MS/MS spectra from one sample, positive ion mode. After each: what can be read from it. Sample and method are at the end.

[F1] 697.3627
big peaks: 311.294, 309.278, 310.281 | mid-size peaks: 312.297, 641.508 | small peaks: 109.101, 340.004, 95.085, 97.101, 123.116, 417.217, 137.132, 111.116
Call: Low-mass fragments fit 109.101 C8H13+, 95.085 C7H11+. No formula scored well. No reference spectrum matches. Observed at 63.6 min.

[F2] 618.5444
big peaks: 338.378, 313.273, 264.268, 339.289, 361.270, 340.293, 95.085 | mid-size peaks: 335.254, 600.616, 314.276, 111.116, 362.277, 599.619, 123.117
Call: Low-mass fragments fit 123.117 C9H15+, 111.116 C8H15+, 95.085 C7H11+. No formula scored well. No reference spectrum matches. Observed at 62.1 min.

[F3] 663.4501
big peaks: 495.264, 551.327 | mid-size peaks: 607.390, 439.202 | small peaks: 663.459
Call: No formula scored well. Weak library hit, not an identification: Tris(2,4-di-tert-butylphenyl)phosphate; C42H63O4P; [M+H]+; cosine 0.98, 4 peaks. Observed at 65.5 min.

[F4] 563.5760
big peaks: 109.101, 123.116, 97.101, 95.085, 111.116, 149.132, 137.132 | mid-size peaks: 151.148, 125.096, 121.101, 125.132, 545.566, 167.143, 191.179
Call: Low-mass fragments fit 167.143 C11H19O+, 151.148 C11H19+, 149.132 C11H17+, 137.132 C10H17+, 125.132 C9H17+, 125.096 C8H13O+, 123.116 C9H15+, 121.101 C9H13+, 111.116 C8H15+, 109.101 C8H13+, 97.101 C7H13+, 95.085 C7H11+. No formula scored well. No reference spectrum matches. Observed at 65.4 min.

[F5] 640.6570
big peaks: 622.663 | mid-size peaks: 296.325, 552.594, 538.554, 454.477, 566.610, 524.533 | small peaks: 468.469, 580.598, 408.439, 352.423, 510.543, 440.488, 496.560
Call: Reads as inorganic or metal-containing ion. Observed at 63.6 min.

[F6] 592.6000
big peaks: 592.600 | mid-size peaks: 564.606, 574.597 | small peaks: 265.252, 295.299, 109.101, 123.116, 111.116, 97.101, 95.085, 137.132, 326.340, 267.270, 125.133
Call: Low-mass fragments fit 137.132 C10H17+, 125.133 C9H17+, 123.116 C9H15+, 111.116 C8H15+, 109.101 C8H13+, 97.101 C7H13+, 95.085 C7H11+. No formula scored well. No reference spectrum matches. Observed at 64.9 min.

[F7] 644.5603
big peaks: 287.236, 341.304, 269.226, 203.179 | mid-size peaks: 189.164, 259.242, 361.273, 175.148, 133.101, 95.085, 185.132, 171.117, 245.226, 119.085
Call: Low-mass fragments fit 171.117 C13H15+, 133.101 C10H13+, 119.085 C9H11+, 95.085 C7H11+. No formula scored well. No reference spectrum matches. Observed at 62.5 min.

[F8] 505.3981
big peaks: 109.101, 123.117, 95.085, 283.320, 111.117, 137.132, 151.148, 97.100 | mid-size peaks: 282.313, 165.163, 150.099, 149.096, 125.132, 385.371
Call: Reads as siloxane background ion. This scan alone may not settle the call. Observed at 64.7 min.

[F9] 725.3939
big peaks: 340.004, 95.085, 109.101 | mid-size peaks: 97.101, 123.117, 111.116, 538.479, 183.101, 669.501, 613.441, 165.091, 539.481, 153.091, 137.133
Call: Low-mass fragments fit 153.091 C9H13O2+, 123.117 C9H15+, 111.116 C8H15+, 109.101 C8H13+, 97.101 C7H13+, 95.085 C7H11+. No formula scored well. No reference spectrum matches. Observed at 63.9 min.

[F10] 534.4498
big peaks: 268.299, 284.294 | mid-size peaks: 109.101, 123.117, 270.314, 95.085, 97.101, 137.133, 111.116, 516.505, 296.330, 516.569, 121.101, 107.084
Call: Low-mass fragments fit 137.133 C10H17+, 123.117 C9H15+, 121.101 C9H13+, 111.116 C8H15+, 109.101 C8H13+, 97.101 C7H13+, 95.085 C7H11+. No formula scored well. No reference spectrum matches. Observed at 64.6 min.

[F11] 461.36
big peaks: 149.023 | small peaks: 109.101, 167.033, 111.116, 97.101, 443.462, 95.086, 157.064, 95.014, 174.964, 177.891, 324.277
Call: Low-mass fragments fit 109.101 C8H13+. No formula scored well. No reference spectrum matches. Observed at 65.2 min.

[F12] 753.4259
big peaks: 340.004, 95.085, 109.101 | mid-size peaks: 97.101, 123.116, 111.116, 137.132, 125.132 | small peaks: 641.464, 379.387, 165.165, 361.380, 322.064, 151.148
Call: Low-mass fragments fit 137.132 C10H17+, 125.132 C9H17+, 123.116 C9H15+, 111.116 C8H15+, 109.101 C8H13+, 97.101 C7H13+, 95.085 C7H11+. No formula scored well. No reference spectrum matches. Observed at 64.9 min.

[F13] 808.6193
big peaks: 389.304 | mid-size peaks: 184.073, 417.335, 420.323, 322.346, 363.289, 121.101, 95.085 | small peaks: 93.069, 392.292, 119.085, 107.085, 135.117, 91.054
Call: Low-mass fragments fit 135.117 C10H15+, 121.101 C9H13+, 119.085 C9H11+, 107.085 C8H11+, 95.085 C7H11+, 93.069 C7H9+, 91.054 C7H7+. No formula scored well. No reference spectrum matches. Observed at 63.4 min.

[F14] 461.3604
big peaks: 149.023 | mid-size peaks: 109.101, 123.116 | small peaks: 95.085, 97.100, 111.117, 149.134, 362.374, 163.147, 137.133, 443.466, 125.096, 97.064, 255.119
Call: Low-mass fragments fit 123.116 C9H15+, 109.101 C8H13+, 95.085 C7H11+. No formula scored well. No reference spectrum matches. Observed at 63.5 min.

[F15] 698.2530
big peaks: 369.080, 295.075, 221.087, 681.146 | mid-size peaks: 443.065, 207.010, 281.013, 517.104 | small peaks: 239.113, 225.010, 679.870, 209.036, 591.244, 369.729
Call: Reads as siloxane background ion. This scan alone may not settle the call. Observed at 64.6 min.

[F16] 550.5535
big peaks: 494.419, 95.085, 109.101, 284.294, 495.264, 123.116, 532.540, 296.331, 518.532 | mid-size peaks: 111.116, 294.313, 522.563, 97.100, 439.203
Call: Low-mass fragments fit 123.116 C9H15+, 111.116 C8H15+, 109.101 C8H13+, 97.100 C7H13+, 95.085 C7H11+. No formula scored well. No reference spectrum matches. Observed at 62.4 min.

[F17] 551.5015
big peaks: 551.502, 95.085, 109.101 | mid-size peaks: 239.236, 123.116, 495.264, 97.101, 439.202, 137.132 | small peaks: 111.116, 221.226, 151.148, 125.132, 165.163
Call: Low-mass fragments fit 165.163 C12H21+, 151.148 C11H19+, 137.132 C10H17+, 125.132 C9H17+, 123.116 C9H15+, 111.116 C8H15+, 109.101 C8H13+, 97.101 C7H13+, 95.085 C7H11+. No formula scored well. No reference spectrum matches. Observed at 61.8 min.

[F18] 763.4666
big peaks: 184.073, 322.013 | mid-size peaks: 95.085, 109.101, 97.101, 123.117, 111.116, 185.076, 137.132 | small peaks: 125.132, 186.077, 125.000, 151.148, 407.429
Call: Low-mass fragments fit 137.132 C10H17+, 123.117 C9H15+, 111.116 C8H15+, 109.101 C8H13+, 97.101 C7H13+, 95.085 C7H11+. No formula scored well. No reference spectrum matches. Observed at 64.1 min.

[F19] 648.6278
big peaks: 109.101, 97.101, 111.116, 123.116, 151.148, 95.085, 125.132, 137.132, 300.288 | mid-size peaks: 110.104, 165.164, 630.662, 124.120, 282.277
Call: Low-mass fragments fit 165.164 C12H21+, 151.148 C11H19+, 137.132 C10H17+, 125.132 C9H17+, 123.116 C9H15+, 111.116 C8H15+, 109.101 C8H13+, 97.101 C7H13+, 95.085 C7H11+. No formula scored well. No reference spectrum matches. Observed at 65.1 min.

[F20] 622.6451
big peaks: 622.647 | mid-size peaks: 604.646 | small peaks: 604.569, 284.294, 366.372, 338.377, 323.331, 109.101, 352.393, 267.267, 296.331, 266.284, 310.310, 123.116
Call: Low-mass fragments fit 123.116 C9H15+, 109.101 C8H13+. No formula scored well. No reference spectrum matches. Observed at 63.2 min.

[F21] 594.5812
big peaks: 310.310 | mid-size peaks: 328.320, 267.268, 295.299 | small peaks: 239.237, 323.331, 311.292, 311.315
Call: No formula scored well. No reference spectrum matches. Observed at 64.7 min.

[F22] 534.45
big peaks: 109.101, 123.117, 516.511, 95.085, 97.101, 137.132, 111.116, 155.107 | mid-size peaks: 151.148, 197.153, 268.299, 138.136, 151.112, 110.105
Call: Low-mass fragments fit 155.107 C9H15O2+, 151.148 C11H19+, 151.112 C10H15O+, 137.132 C10H17+, 123.117 C9H15+, 111.116 C8H15+, 109.101 C8H13+, 97.101 C7H13+, 95.085 C7H11+. No formula scored well. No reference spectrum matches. Observed at 63.2 min.

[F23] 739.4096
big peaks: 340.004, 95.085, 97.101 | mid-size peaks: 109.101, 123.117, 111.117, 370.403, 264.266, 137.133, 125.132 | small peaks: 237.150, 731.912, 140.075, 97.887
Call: Low-mass fragments fit 137.133 C10H17+, 125.132 C9H17+, 123.117 C9H15+, 111.117 C8H15+, 109.101 C8H13+, 97.101 C7H13+, 95.085 C7H11+. No formula scored well. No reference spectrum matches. Observed at 64.0 min.

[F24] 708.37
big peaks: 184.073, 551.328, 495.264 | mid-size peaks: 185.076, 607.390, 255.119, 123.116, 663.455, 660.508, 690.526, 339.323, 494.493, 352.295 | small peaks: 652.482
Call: Low-mass fragments fit 123.116 C9H15+. No formula scored well. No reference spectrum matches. Observed at 63.0 min.

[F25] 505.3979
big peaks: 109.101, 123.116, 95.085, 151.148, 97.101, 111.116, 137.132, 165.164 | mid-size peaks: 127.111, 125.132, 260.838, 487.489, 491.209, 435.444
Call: Low-mass fragments fit 165.164 C12H21+, 151.148 C11H19+, 137.132 C10H17+, 125.132 C9H17+, 123.116 C9H15+, 111.116 C8H15+, 109.101 C8H13+, 97.101 C7H13+, 95.085 C7H11+. No formula scored well. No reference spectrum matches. Observed at 63.7 min.

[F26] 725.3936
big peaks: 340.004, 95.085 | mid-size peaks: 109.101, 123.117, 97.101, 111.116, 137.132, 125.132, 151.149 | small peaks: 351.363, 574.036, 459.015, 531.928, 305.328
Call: Low-mass fragments fit 137.132 C10H17+, 125.132 C9H17+, 123.117 C9H15+, 111.116 C8H15+, 109.101 C8H13+, 97.101 C7H13+, 95.085 C7H11+. No formula scored well. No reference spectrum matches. Observed at 62.9 min.

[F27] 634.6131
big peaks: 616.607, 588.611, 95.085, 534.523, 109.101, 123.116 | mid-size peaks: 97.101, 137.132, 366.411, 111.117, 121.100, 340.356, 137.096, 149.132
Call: Low-mass fragments fit 149.132 C11H17+, 137.132 C10H17+, 137.096 C9H13O+, 123.116 C9H15+, 121.100 C9H13+, 111.117 C8H15+, 109.101 C8H13+, 97.101 C7H13+, 95.085 C7H11+. No formula scored well. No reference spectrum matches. Observed at 63.9 min.

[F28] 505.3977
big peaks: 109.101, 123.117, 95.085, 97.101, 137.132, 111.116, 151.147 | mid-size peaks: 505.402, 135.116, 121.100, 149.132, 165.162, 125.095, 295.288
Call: Low-mass fragments fit 151.147 C11H19+, 149.132 C11H17+, 137.132 C10H17+, 135.116 C10H15+, 123.117 C9H15+, 121.100 C9H13+, 111.116 C8H15+, 109.101 C8H13+, 97.101 C7H13+, 95.085 C7H11+. No formula scored well. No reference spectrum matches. Observed at 62.7 min.

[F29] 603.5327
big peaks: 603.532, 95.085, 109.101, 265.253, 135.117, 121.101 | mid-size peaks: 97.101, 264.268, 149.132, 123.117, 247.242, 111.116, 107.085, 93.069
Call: Low-mass fragments fit 149.132 C11H17+, 135.117 C10H15+, 123.117 C9H15+, 121.101 C9H13+, 111.116 C8H15+, 109.101 C8H13+, 107.085 C8H11+, 97.101 C7H13+, 95.085 C7H11+, 93.069 C7H9+. No formula scored well. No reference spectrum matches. Observed at 62.4 min.

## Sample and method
Organism or sample type: Homo sapiens
Acquired on: LTQ Orbitrap Velos
Preparation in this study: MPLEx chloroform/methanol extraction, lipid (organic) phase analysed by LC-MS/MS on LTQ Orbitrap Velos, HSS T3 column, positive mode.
Time: 36 h
Material: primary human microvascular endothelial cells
Treatment: icMERS-CoV infection
Method: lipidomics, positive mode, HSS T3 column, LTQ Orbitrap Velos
Extract: MPLEx chloroform phase (lipids)
Dataset: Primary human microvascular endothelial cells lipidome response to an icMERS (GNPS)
Keywords: omics, lipidomics, MERS-CoV
Repository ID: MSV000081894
